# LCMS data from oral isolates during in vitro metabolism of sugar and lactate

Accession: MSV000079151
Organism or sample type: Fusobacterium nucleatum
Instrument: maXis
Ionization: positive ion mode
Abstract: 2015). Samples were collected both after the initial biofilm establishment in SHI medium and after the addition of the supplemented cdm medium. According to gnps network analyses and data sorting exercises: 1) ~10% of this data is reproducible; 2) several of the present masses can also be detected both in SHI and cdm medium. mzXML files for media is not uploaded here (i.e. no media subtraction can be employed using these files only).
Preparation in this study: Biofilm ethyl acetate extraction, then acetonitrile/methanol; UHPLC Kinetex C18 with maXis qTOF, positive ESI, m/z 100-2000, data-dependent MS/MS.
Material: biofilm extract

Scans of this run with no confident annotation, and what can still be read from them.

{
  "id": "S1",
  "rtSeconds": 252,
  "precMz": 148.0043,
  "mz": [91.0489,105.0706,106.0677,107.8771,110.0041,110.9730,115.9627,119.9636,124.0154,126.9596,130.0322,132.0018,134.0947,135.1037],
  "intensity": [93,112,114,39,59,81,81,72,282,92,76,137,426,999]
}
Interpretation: Best ion formula, uncertain: C2H7NNaO3S+. Some main peaks are unassigned, so the spectrum may be mixed.

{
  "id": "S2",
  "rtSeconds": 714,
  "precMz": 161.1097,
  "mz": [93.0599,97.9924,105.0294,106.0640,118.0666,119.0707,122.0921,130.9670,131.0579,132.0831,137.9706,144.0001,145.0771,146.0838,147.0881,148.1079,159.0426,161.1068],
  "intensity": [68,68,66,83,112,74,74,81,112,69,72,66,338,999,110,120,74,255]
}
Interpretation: Tentative formulas, best first: C10H13N2+ (33% of fragment height).

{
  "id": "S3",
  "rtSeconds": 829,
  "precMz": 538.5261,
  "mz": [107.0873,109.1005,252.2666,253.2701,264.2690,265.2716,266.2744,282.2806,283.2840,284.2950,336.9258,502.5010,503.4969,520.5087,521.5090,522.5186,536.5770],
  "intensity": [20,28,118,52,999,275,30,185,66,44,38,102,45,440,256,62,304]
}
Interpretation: A weak lead: Cer 34:1;O2, C34H67NO3, [M+H]+. (p = 0.58).
Fragment ions: 252.2666 = C17H34N+ | 264.2690 = C18H34N+ | 282.2806 = C18H36NO+ | 284.2950 = C18H38NO+ | 502.5010 = C34H64NO+ (2 H2O lost) | 520.5087 = C34H66NO2+ (H2O lost)

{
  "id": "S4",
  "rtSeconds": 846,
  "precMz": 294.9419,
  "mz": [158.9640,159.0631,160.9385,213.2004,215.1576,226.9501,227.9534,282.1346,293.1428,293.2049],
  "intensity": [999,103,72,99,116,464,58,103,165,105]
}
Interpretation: Reads as inorganic or metal-containing ion. (p = 0.80)
